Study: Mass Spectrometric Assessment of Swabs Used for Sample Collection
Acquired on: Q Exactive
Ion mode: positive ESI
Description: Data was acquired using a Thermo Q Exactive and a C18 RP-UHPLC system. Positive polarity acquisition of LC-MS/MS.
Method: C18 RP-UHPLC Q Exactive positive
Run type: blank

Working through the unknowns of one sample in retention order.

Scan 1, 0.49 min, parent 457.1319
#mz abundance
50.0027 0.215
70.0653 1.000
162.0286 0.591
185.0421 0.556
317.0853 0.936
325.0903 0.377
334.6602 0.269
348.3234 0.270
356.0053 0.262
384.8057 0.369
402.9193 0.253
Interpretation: Precursor loses C5H8O4 to 325.0903. By mass alone: 70.0653 C4H8N+.

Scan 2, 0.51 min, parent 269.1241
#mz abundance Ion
70.0655 0.850 C4H8N+
71.0495 0.409 C4H7O+
98.0600 0.102 C5H8NO+
112.0395 0.061 C5H6NO2+
112.0870 0.504 C5H10N3+
124.0755 0.086 C7H10NO+
136.0620 0.283
138.0549 0.078 C7H8NO2+
153.1023 0.062 C8H13N2O+
163.1230 0.072 C10H15N2+
164.0707 0.284 C9H10NO2+
166.1226 0.142 C10H16NO+
167.0705 0.093 C9H11O3+
182.0812 0.171 C9H12NO3+ (C2H5N3O lost)
208.1446 0.064
209.0927 0.125 C10H13N2O3+ (CH4N2O lost)
210.0761 0.378 C10H12NO4+ (CH5N3 lost)
224.1035 0.062 C10H14N3O3+ (CH3NO lost)
225.1711 0.086
227.1028 0.055 C10H15N2O4+ (CH2N2 lost)
250.1077 0.056
269.1249 1.000 C11H17N4O4+ precursor
Interpretation: Ion formula probably C11H17N4O4+. Confidence 0.63.

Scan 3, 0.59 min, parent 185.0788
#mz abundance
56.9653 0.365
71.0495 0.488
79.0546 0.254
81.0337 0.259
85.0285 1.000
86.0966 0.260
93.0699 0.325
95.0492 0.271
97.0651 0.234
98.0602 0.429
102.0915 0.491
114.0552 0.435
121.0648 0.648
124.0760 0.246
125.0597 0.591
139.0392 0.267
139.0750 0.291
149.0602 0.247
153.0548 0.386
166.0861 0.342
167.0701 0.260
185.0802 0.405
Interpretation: By mass alone: 139.0392 C7H7O3+, 114.0552 C5H8NO2+, 71.0495 C4H7O+.

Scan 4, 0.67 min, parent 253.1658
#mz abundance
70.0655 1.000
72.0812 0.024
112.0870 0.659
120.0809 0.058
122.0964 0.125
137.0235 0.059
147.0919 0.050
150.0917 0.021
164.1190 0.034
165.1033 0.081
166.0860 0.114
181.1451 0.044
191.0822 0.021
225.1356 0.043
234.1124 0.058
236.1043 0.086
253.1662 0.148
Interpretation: Formula candidates: C12H21N4O2+, score 0.40. By mass alone: 147.0919 C9H11N2+, 122.0964 C8H12N+, 120.0809 C8H10N+, 112.0870 C5H10N3+, 70.0655 C4H8N+.

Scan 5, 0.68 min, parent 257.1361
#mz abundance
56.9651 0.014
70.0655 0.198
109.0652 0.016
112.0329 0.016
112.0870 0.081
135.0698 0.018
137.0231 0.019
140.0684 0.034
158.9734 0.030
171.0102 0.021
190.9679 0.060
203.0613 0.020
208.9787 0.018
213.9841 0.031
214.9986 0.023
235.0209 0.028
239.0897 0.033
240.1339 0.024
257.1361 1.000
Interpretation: By mass alone: 112.0870 C5H10N3+, 70.0655 C4H8N+.

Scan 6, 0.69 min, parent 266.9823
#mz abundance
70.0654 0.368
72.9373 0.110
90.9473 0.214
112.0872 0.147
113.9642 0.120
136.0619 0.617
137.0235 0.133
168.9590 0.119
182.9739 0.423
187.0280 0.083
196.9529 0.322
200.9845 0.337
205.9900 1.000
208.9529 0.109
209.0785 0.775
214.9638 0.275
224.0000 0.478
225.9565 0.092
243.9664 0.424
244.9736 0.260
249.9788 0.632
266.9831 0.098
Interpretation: Unknown.

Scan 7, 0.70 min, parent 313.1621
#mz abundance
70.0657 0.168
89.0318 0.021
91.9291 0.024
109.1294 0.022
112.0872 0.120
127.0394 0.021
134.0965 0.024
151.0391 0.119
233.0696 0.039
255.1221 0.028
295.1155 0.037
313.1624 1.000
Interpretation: By mass alone: 134.0965 C9H12N+, 112.0872 C5H10N3+, 70.0657 C4H8N+.

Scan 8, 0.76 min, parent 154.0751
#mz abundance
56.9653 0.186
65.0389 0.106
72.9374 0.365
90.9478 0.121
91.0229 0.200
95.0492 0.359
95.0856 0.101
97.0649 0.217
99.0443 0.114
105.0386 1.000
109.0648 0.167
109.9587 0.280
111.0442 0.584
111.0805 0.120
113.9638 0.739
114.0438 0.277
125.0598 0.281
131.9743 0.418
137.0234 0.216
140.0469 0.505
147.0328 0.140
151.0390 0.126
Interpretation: By mass alone: 125.0598 C7H9O2+, 111.0442 C6H7O2+, 109.0648 C7H9O+, 99.0443 C5H7O2+, 97.0649 C6H9O+, 95.0492 C6H7O+.

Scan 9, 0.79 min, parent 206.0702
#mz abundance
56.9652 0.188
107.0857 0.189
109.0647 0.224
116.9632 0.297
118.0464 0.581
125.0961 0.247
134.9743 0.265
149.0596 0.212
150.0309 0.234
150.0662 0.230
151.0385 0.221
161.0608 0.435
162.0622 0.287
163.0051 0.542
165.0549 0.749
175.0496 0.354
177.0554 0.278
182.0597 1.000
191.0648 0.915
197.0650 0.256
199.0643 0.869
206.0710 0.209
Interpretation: Likely calcium adduct ion: CaC7H15N2ONa+. Confidence 0.53.

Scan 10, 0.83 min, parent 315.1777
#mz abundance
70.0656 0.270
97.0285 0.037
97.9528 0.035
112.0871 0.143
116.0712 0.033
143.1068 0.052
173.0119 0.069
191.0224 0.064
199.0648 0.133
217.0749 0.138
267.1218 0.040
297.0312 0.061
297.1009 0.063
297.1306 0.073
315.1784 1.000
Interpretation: By mass alone: 143.1068 C8H15O2+, 112.0871 C5H10N3+, 97.0285 C5H5O2+, 70.0656 C4H8N+.

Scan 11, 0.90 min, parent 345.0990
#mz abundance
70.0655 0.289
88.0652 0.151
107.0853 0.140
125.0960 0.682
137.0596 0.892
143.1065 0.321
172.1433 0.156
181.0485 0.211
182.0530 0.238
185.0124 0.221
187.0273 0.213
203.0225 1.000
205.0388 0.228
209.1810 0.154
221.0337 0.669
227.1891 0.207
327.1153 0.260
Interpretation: By mass alone: 125.0960 C8H13O+, 107.0853 C8H11+, 70.0655 C4H8N+.

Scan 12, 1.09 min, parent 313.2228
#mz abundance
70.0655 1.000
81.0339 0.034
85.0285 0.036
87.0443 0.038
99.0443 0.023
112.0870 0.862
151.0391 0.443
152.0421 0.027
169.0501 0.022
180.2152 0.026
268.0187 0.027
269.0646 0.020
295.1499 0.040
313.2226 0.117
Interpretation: By mass alone: 112.0870 C5H10N3+, 70.0655 C4H8N+.

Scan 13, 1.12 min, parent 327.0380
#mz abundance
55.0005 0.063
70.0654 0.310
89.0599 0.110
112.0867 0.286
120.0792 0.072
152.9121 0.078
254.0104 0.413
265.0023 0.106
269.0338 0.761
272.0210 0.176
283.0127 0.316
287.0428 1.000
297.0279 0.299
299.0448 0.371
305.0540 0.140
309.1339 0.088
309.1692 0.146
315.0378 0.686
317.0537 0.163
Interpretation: Precursor loses CO to 299.0448, CH2O to 297.0279. By mass alone: 112.0867 C5H10N3+, 89.0599 C4H9O2+, 70.0654 C4H8N+.

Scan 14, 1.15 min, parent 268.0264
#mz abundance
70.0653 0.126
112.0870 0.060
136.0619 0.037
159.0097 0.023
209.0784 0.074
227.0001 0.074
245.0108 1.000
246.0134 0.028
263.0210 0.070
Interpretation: No confident match or formula.

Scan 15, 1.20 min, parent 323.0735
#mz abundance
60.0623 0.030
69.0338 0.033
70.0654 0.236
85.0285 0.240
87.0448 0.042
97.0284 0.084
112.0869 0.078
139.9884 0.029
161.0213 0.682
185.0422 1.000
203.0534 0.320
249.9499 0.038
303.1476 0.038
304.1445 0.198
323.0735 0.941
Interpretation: Formula candidates: C11H11N6O6+, score 0.54. Top candidate: [M+H]+ of C11H10N6O6. If C11H11N6O6+: fragment formulas: 97.0284 C5H5O2+, 87.0448 C4H7O2+, 85.0285 C4H5O2+. Precursor loses C6H10O5 to 161.0213.

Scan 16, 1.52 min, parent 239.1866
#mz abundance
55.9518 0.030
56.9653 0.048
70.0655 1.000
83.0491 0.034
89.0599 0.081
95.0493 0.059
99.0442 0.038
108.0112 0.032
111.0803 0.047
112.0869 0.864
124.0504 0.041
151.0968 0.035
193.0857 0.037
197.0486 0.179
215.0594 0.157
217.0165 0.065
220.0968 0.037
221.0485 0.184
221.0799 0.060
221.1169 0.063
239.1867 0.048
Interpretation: By mass alone: 112.0869 C5H10N3+, 70.0655 C4H8N+.

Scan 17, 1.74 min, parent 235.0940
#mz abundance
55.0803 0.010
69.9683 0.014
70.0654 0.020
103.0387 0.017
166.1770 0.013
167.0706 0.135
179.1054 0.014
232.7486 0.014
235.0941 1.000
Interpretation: By mass alone: 103.0387 C4H7O3+, 70.0654 C4H8N+.

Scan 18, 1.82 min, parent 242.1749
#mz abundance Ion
56.9653 0.087
71.0997 0.053
75.0669 0.058
86.0601 0.117 C4H8NO+
97.1012 0.091 C7H13+
99.0444 0.063 C5H7O2+
107.0854 0.096 C8H11+
123.0804 0.111 C8H11O+
123.1163 0.056 C9H15+
125.0960 0.507 C8H13O+
139.1219 0.058
143.1068 1.000 C8H15O2+ (C5H9NO lost)
161.8655 0.057
201.0208 0.066
207.9397 0.060
242.1752 0.105 C13H24NO3+ precursor
Interpretation: Ion formula probably C13H24NO3+. Confidence 0.65.

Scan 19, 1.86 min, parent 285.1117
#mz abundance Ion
137.0598 0.021
161.0598 0.224 C10H9O2+
165.0695 0.036
193.0650 0.068 C14H9O+ (C3H8O3 lost)
210.0680 0.044
221.0600 0.190 C15H9O2+ (C2H8O2 lost)
225.0912 0.491 C15H13O2+ (C2H4O2 lost)
226.0948 0.037
238.0621 0.039
253.0860 1.000 C16H13O3+ (CH4O lost)
254.0908 0.104
267.1569 0.074
270.0884 0.037
285.1111 0.614 C17H17O4+ precursor
Interpretation: [M+H-H2O]+ of C17H18O5; best candidate, uncertain: guaiacyl chalcone, COc1cc(C=CC(O)c2ccc(O)c(OC)c2)ccc1O. Confidence 0.53.
Candidates, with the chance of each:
- guaiacyl chalcone, COc1cc(C=CC(O)c2ccc(O)c(OC)c2)ccc1O as [M+H-H2O]+ (0.53)
- COc1cc(C=C=Cc2ccc(O)c(OC)c2)ccc1O as [M+H]+ (0.04)
- none of these (0.43)

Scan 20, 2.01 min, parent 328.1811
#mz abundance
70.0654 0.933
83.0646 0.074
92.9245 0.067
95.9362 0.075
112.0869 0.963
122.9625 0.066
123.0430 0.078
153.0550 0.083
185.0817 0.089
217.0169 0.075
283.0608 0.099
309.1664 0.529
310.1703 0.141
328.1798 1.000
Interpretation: By mass alone: 112.0869 C5H10N3+, 70.0654 C4H8N+.

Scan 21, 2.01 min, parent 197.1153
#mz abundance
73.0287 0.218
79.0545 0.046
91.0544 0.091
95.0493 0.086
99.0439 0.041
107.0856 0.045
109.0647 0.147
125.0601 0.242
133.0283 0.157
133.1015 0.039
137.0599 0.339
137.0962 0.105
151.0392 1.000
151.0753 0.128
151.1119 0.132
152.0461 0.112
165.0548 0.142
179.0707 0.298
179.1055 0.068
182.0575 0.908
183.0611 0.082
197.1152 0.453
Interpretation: By mass alone: 125.0601 C7H9O2+, 109.0647 C7H9O+, 73.0287 C3H5O2+.

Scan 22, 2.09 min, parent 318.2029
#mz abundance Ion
62.0606 0.059 C2H8NO+
70.0655 0.723 C4H8N+
81.0701 0.062 C6H9+
85.0400 0.413 C3H5N2O+
91.0541 0.057 C7H7+
102.0915 0.946 C5H12NO+
103.0948 0.401
113.0712 0.237 C5H9N2O+
115.0867 0.070 C5H11N2O+
116.0707 0.701 C5H10NO2+
123.1167 0.176 C9H15+
124.1203 0.135
137.0709 0.130 C7H9N2O+
142.1230 0.065 C8H16NO+
159.0767 0.373 C6H11N2O3+
167.0697 0.047 C9H11O3+
182.0919 0.253
185.1295 0.045 C9H17N2O2+
200.1032 1.000 C8H14N3O3+
241.1562 0.042
300.1919 0.198 C14H26N3O4+ (H2O lost)
318.2043 0.199 C14H28N3O5+ precursor
Interpretation: Ion formula probably C14H28N3O5+. Confidence 0.51.
